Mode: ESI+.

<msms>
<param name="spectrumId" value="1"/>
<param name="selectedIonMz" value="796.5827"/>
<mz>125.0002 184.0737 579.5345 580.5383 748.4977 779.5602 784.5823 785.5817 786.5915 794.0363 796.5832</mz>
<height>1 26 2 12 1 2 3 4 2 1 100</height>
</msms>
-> Best ion formula, uncertain: C45H83NO8P+. Observed at 6.5 min.
Fragment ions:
  796.5832 = precursor
  779.5602 = C45H80O8P+
  579.5345 = C37H71O4+
  184.0737 = C5H15NO4P+

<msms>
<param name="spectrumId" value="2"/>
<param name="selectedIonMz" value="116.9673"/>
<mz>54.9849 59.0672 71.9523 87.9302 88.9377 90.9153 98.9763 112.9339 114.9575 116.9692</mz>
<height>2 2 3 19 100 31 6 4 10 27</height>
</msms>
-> Reads as inorganic or metal-containing ion. Observed at 5.2 min.

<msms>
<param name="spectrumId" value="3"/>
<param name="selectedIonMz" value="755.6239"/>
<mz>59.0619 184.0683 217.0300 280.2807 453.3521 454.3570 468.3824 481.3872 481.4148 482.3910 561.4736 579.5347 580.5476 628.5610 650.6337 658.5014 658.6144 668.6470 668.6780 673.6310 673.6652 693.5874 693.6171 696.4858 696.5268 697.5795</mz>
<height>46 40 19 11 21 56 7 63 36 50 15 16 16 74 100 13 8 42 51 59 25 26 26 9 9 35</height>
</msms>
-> Best ion formula, uncertain: C47H83N2O5+. This ion alone may not settle the call. Observed at 8.7 min.

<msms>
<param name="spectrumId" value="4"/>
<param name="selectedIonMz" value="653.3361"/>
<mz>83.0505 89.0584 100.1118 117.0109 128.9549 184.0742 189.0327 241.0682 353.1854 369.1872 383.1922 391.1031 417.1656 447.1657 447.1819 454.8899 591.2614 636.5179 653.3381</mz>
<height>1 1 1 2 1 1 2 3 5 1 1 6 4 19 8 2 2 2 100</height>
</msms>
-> Fragments with one fitting formula: 100.1118 C6H14N+, 83.0505 C5H7O+. Observed at 4.7 min.

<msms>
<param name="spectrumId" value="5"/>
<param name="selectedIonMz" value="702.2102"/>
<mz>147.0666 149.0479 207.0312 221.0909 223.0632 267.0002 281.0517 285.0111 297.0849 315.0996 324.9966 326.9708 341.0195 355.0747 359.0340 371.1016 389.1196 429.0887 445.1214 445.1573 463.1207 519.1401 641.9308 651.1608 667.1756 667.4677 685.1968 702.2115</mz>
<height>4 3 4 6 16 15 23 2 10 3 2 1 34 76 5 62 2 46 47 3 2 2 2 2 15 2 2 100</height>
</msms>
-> Reads as siloxane background ion. Observed at 4.7 min.

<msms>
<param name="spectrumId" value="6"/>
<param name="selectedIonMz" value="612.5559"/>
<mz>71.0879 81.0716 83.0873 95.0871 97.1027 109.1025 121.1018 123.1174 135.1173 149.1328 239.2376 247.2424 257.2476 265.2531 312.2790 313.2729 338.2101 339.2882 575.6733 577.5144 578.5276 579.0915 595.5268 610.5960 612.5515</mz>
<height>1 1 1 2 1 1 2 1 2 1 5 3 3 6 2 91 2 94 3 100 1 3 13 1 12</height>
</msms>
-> Ion formula C37H74NO5+; adduct and structure open. Likely class: Glycerolipids. Observed at 8.0 min.
Fragment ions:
  612.5515 = precursor
  595.5268 = C37H71O5+
  339.2882 = C21H39O3+
  313.2729 = C19H37O3+
  265.2531 = C18H33O+
  239.2376 = C16H31O+

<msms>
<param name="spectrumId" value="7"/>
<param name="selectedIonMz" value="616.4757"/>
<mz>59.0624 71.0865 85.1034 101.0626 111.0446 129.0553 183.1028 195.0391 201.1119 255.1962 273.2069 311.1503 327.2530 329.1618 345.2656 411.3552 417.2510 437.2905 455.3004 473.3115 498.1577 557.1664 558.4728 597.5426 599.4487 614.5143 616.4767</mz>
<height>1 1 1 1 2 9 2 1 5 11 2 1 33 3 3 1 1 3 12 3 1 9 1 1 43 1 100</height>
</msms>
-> Best ion formula, uncertain: C34H66NO8+. Observed at 5.0 min.

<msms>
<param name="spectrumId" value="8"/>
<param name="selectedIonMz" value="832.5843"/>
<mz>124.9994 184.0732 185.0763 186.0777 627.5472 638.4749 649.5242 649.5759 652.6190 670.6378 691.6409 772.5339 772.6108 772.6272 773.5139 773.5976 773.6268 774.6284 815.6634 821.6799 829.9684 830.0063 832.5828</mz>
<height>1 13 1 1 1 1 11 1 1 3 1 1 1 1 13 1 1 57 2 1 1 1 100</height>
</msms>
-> Best ion formula, uncertain: C46H84NNaO8P+. This ion alone may not settle the call. Observed at 7.6 min.

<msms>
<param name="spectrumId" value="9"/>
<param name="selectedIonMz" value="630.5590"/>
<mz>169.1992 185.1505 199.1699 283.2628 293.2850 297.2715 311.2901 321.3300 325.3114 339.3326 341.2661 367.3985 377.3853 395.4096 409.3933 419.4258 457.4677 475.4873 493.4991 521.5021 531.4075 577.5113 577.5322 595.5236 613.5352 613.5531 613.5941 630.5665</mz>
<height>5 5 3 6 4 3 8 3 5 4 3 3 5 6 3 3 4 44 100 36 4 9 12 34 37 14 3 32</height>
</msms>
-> Tentative formulas, best first: C39H72N3O3+, score 0.35; C37H77NO4P+, score 0.09. Neutral losses: NH3 to 613.5352, H2O + NH3 to 595.5236. Observed at 5.7 min.

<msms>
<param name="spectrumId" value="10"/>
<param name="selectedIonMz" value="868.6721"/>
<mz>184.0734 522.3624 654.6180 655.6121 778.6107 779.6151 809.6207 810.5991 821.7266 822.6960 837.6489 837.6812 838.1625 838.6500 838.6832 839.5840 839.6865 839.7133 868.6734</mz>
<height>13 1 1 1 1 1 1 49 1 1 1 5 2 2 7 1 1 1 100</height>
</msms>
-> Tentatively the lipid PC 40:0 (C48H96NO8P, [M+Na]+). Observed at 8.3 min.
Fragment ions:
  868.6734 = precursor
  810.5991 = C44H86NNaO8P+

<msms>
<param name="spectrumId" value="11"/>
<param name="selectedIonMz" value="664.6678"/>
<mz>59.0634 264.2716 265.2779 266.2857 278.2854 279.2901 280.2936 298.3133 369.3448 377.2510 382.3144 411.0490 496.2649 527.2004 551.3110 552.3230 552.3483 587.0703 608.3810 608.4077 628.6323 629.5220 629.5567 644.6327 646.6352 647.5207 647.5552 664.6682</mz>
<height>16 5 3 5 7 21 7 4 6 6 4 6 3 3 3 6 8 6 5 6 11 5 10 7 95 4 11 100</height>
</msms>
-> Tentative formulas, best first: C42H86N3O2+, score 0.09. Observed at 8.7 min.

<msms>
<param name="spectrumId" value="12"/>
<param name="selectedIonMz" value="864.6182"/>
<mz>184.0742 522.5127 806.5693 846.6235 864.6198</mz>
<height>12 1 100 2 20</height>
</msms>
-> Tentatively the lipid Hex2Cer 34:1;O2 (C46H87NO13, [M+H]+). The selected precursor is its M+2 isotope peak. Observed at 6.0 min.

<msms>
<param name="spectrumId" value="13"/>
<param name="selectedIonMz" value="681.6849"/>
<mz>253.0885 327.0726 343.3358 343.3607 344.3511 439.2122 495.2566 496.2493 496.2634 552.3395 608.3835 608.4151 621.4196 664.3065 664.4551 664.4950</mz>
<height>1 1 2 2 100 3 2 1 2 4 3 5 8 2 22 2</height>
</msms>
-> Tentative formulas, best first: C43H89N2O3+, score 0.24. Observed at 4.6 min.

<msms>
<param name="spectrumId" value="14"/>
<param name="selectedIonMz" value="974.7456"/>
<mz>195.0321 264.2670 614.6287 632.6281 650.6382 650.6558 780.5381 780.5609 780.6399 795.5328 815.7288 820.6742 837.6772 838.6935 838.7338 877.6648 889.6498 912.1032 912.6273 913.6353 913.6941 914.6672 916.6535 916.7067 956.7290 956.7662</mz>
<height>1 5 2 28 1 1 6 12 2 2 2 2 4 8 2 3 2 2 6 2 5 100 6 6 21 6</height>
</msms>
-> Best ion formula, uncertain: C54H104NO13+. Likely class: Sphingolipids. Observed at 8.3 min.
Fragment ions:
  916.7067 = C51H98NO12+
  914.6672 = C51H94O13+•
  913.6941 = C52H97O12+
  838.6935 = C53H92NO6+

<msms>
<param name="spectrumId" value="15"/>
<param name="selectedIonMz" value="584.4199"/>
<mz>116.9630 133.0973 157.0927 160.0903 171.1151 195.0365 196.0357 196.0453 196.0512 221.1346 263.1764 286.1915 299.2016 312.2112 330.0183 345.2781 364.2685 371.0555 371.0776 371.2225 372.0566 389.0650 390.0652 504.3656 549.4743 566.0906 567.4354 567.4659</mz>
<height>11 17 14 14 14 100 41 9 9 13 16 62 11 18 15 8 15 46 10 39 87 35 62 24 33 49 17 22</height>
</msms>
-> Fragments with one fitting formula: 133.0973 C5H13N2O2+. Observed at 4.4 min.

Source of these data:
Source: Homo sapiens
This injection: method: QTOF positive mode; treatment: electroconvulsive therapy; time: baseline before first ECT; material: blood plasma; clinical group: treatment-resistant depression
Study: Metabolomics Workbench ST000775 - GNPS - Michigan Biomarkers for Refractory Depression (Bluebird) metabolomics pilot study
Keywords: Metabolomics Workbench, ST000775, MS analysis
